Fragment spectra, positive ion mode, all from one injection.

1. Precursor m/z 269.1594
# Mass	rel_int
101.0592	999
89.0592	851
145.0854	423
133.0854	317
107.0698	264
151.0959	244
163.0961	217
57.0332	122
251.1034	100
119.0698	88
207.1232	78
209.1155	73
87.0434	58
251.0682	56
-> Formula candidates: C11H25O7+ (73% of fragment height). The first would be C11H24O7 as [M+H]+. Under C11H25O7+: main product ions: 163.0961 C7H15O4+, 151.0959 C6H15O4+, 145.0854 C7H13O3+, 119.0698 C5H11O3+, 107.0698 C4H11O3+, 101.0592 C5H9O2+, 89.0592 C4H9O2+, 87.0434 C4H7O2+, 57.0332 C3H5O+. RT 0.9 min.

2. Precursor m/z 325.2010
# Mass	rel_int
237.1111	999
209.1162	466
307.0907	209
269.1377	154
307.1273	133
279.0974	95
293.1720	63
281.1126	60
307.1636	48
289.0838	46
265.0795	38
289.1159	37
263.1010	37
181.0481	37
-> Neutral losses: C4H8 to 269.1377. Formula candidates: C18H29O5+ (41% of fragment height). The first would be C18H28O5 as [M+H]+. Under C18H29O5+: fragments: 269.1377 C14H21O5+, 237.1111 C13H17O4+, 209.1162 C12H17O3+. RT 1.0 min.

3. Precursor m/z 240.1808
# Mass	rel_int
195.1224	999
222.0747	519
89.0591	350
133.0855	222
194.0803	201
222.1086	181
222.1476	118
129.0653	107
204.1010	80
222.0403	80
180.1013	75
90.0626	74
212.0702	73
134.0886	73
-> [M+NH4]+ of C10H22O5; best candidate, uncertain: 3,6,9,12-Tetraoxatetradecan-1-ol, CCOCCOCCOCCOCCO. RT 1.0 min.
Assigned peaks: 89.0591 C4H9O2+ (loss of C6H17NO3) | 195.1224 C8H19O5+ (loss of C2H7N)
Possible structures for C10H22O5 [M+NH4]+ (probability): 3,6,9,12-Tetraoxatetradecan-1-ol, CCOCCOCCOCCOCCO 60% | none of these 40%

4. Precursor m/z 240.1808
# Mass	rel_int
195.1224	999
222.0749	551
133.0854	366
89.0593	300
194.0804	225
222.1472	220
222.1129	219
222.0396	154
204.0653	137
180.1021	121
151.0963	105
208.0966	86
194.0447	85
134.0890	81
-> [M+NH4]+ of C10H22O5; best candidate, uncertain: 3,6,9,12-Tetraoxatetradecan-1-ol, CCOCCOCCOCCOCCO. RT 1.1 min.

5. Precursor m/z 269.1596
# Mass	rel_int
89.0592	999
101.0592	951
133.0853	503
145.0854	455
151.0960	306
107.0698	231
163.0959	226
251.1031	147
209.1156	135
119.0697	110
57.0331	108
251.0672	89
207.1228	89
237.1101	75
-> Fragments with one fitting formula: 163.0959 C7H15O4+, 151.0960 C6H15O4+, 119.0697 C5H11O3+, 107.0698 C4H11O3+, 89.0592 C4H9O2+, 57.0331 C3H5O+. Possible markers: 89.0592 (polyethylene glycol unit). Formula candidates: C11H25O7+ (70% of fragment height). RT 1.1 min.

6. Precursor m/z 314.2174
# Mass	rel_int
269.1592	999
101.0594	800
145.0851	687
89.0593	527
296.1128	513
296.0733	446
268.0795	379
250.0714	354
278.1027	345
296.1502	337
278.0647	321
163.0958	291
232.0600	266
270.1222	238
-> Ion C13H32NO7+, likely [M+NH4]+ of C13H28O7; structure open. RT 1.1 min.

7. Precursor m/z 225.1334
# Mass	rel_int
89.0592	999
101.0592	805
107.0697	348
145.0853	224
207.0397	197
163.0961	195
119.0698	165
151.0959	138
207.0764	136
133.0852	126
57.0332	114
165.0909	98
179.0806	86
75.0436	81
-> Formula candidates: C9H21O6+ (67% of fragment height). The first would be C9H20O6 as [M+H]+. Under C9H21O6+: main product ions: 163.0961 C7H15O4+, 151.0959 C6H15O4+, 145.0853 C7H13O3+, 119.0698 C5H11O3+, 107.0697 C4H11O3+, 101.0592 C5H9O2+, 89.0592 C4H9O2+, 75.0436 C3H7O2+, 57.0332 C3H5O+. RT 1.1 min.

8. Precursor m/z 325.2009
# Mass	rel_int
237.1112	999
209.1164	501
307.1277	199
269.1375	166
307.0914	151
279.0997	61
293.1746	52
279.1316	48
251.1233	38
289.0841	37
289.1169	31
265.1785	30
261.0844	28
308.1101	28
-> Neutral losses: C4H8 to 269.1375. Formula candidates: C18H29O5+ (46% of fragment height). The first would be C18H28O5 as [M+H]+. Under C18H29O5+: assigned ions: 269.1375 C14H21O5+, 237.1112 C13H17O4+, 209.1164 C12H17O3+. RT 1.2 min.

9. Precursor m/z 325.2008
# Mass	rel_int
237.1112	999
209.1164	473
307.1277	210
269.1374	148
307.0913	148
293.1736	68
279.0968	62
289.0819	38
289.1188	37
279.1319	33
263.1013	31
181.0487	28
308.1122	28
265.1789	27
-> Neutral losses: C4H8 to 269.1374. Formula candidates: C18H29O5+ (48% of fragment height). The first would be C18H28O5 as [M+H]+. Under C18H29O5+: assigned ions: 293.1736 C17H25O4+, 269.1374 C14H21O5+, 237.1112 C13H17O4+, 209.1164 C12H17O3+. RT 1.2 min.

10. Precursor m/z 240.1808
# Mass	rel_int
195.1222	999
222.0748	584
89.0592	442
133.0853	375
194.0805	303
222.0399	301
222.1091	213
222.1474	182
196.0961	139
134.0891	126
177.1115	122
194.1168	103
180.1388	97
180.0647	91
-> [M+NH4]+ of C10H22O5; best candidate, uncertain: 3,6,9,12-Tetraoxatetradecan-1-ol, CCOCCOCCOCCOCCO. RT 1.2 min.

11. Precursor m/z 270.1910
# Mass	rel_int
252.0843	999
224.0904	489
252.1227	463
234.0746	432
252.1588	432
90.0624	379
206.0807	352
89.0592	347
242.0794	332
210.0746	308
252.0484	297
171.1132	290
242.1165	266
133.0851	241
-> No annotation. RT 1.3 min.

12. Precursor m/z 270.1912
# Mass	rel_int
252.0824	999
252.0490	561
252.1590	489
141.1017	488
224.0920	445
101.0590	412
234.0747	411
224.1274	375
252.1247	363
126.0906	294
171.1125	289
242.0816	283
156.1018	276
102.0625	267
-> Fragments with one fitting formula: 141.1017 C7H13N2O+. RT 1.3 min.

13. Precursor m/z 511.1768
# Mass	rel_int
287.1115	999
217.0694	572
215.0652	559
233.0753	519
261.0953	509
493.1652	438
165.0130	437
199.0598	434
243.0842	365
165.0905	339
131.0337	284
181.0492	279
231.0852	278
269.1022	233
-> Neutral losses: H2O to 493.1652. Fragments with one fitting formula: 165.0905 C10H13O2+. RT 1.3 min.

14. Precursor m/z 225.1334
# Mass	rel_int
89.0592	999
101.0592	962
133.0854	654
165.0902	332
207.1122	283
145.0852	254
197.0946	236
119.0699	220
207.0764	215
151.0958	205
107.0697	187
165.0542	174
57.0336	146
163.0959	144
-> Fragments with one fitting formula: 165.0902 C10H13O2+, 163.0959 C7H15O4+, 151.0958 C6H15O4+, 119.0699 C5H11O3+, 107.0697 C4H11O3+, 89.0592 C4H9O2+. Possible markers: 89.0592 (polyethylene glycol unit). Formula candidates: C9H21O6+ (65% of fragment height). RT 1.3 min.

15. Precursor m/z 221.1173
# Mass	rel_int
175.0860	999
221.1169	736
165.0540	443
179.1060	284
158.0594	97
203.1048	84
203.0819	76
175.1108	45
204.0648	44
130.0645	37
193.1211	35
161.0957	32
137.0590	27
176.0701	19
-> Ion formula probably C13H17O3+. RT 1.4 min.

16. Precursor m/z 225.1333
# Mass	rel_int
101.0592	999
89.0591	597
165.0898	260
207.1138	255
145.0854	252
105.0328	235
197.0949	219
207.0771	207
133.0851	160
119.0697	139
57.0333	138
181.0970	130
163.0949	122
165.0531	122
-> Fragments with one fitting formula: 119.0697 C5H11O3+, 89.0591 C4H9O2+. Possible markers: 89.0591 (polyethylene glycol unit). Formula candidates: C9H21O6+ (48% of fragment height). RT 1.4 min.

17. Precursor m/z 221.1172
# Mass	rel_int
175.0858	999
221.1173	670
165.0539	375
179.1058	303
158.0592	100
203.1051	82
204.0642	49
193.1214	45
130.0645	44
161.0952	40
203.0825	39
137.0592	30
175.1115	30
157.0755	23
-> Ion formula probably C13H17O3+. RT 1.4 min.

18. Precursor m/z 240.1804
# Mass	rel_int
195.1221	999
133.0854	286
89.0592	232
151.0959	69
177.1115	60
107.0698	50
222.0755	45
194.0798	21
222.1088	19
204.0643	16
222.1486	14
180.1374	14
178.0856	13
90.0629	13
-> Likely 3,6,9,12-Tetraoxatetradecan-1-ol, CCOCCOCCOCCOCCO (C10H22O5, [M+NH4]+). Class: Organooxygen compounds. RT 1.5 min.
Assigned peaks: 89.0592 C4H9O2+ (loss of C6H17NO3) | 107.0698 C4H11O3+ (loss of C6H15NO2) | 151.0959 C6H15O4+ (loss of C4H11NO) | 177.1115 C8H17O4+ (loss of C2H9NO) | 195.1221 C8H19O5+ (loss of C2H7N)
Possible structures for C10H22O5 [M+NH4]+ (probability): 3,6,9,12-Tetraoxatetradecan-1-ol, CCOCCOCCOCCOCCO 72% | none of these 28%

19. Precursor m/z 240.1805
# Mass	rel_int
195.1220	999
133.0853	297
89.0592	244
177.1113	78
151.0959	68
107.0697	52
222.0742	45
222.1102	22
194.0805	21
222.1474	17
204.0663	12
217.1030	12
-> Likely 3,6,9,12-Tetraoxatetradecan-1-ol, CCOCCOCCOCCOCCO (C10H22O5, [M+NH4]+). Class: Organooxygen compounds. RT 1.5 min.
Assigned peaks: 89.0592 C4H9O2+ (loss of C6H17NO3) | 107.0697 C4H11O3+ (loss of C6H15NO2) | 151.0959 C6H15O4+ (loss of C4H11NO) | 177.1113 C8H17O4+ (loss of C2H9NO) | 195.1220 C8H19O5+ (loss of C2H7N)
Possible structures for C10H22O5 [M+NH4]+ (probability): 3,6,9,12-Tetraoxatetradecan-1-ol, CCOCCOCCOCCOCCO 72% | none of these 28%

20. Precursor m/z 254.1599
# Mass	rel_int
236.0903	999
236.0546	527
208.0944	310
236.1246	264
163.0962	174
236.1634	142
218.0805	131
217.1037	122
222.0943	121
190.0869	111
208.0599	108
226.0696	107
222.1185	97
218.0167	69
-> The ion is C10H24NO6+. This scan alone may not settle the call. RT 1.5 min.

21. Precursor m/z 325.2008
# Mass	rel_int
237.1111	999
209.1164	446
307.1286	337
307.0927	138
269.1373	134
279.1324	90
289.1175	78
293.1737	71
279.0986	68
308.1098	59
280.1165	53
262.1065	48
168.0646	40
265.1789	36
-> Ion C18H29O5+, likely [M+H]+ of C18H28O5; structure open. This scan alone may not settle the call. RT 1.6 min.
Assigned peaks: 209.1164 C12H17O3+ (loss of C6H12O2) | 237.1111 C13H17O4+ (loss of C5H12O) | 269.1373 C14H21O5+ (loss of C4H8) | 293.1737 C17H25O4+ (loss of CH4O)

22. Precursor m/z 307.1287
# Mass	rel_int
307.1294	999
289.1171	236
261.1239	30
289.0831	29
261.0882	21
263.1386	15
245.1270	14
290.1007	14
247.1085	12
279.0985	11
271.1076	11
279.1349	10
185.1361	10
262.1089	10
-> Neutral losses: H2O to 289.1171. Formula candidates: C15H19N2O5+ (32% of fragment height). The first would be C15H18N2O5 as [M+H]+. Under C15H19N2O5+: fragment formulas: 290.1007 C15H16NO5+, 289.1171 C15H17N2O4+, 263.1386 C14H19N2O3+, 245.1270 C14H17N2O2+. RT 1.6 min.

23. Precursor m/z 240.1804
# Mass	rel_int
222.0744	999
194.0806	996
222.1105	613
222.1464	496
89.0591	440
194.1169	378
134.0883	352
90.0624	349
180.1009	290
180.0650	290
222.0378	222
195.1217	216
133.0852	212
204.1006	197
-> The ion is C10H26NO5+. This scan alone may not settle the call. RT 1.7 min.

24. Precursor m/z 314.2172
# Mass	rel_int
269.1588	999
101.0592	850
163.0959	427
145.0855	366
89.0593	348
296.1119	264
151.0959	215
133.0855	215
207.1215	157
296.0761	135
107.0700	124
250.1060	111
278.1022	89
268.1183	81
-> Ion C13H32NO7+, likely [M+NH4]+ of C13H28O7; structure open. RT 1.7 min.
Assigned peaks: 89.0593 C4H9O2+ | 101.0592 C5H9O2+ | 107.0700 C4H11O3+ | 145.0855 C7H13O3+ (loss of C6H19NO4) | 151.0959 C6H15O4+ (loss of C7H17NO3) | 163.0959 C7H15O4+ (loss of C6H17NO3) | 269.1588 C11H25O7+ (loss of C2H7N)

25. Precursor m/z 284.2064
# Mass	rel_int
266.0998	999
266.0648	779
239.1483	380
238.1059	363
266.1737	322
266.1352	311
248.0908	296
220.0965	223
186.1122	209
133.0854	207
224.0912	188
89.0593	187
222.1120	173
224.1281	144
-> Ion formula probably C12H30NO6+. RT 1.8 min.

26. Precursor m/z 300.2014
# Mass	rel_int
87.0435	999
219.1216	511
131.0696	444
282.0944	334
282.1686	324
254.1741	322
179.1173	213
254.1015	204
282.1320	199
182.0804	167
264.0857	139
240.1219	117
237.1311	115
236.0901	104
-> Ion formula probably C12H30NO7+. This scan alone may not settle the call. RT 1.8 min.

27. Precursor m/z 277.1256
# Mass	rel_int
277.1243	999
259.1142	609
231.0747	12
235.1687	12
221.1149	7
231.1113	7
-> Ion C10H22NaO7+, likely [M+Na]+ of C10H22O7; structure open. This scan alone may not settle the call. RT 1.8 min.
Assigned peaks: 259.1142 C10H20NaO6+ (loss of H2O) | 277.1243 C10H22NaO7+ precursor

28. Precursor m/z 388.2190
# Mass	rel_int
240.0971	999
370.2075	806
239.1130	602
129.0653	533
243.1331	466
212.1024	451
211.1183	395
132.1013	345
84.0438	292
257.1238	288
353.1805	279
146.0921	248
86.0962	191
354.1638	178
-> [M+H]+ of C16H29N5O6; a weak lead is Gln-Gln-Ile, CCC(C)C(NC(=O)C(CCC(N)=O)NC(=O)C(N)CCC(N)=O)C(=O)O or something close to it. RT 1.8 min.
Assigned peaks: 84.0438 C4H6NO+ | 86.0962 C5H12N+ | 129.0653 C5H9N2O2+ | 132.1013 C6H14NO2+ | 146.0921 C5H12N3O2+ | 211.1183 C9H15N4O2+ (loss of C7H15NO4) | 212.1024 C9H14N3O3+ (loss of C7H16N2O3) | 239.1130 C10H15N4O3+ (loss of C6H15NO3) | 240.0971 C10H14N3O4+ (loss of C6H16N2O2) | 243.1331 C11H19N2O4+ (loss of C5H11N3O2) | 257.1238 C10H17N4O4+ (loss of C6H13NO2) | 353.1805 C16H25N4O5+ (loss of H2O + NH3) | 370.2075 C16H28N5O5+ (loss of H2O)
Possible structures for C16H29N5O6 [M+H]+ (probability): Gln-Gln-Leu, CC(C)CC(NC(=O)C(CCC(N)=O)NC(=O)C(N)CCC(N)=O)C(=O)O 28% | Gln-Gln-Ile, CCC(C)C(NC(=O)C(CCC(N)=O)NC(=O)C(N)CCC(N)=O)C(=O)O 15% | none of these 57%

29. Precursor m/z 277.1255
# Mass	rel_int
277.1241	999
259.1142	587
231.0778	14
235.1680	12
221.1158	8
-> Ion formula probably C10H22NaO7+. RT 1.9 min.
Assigned peaks: 259.1142 C10H20NaO6+ (loss of H2O) | 277.1241 C10H22NaO7+ precursor

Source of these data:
Source given for the study: environmental samples
Acquired on: LTQ Orbitrap Elite
Study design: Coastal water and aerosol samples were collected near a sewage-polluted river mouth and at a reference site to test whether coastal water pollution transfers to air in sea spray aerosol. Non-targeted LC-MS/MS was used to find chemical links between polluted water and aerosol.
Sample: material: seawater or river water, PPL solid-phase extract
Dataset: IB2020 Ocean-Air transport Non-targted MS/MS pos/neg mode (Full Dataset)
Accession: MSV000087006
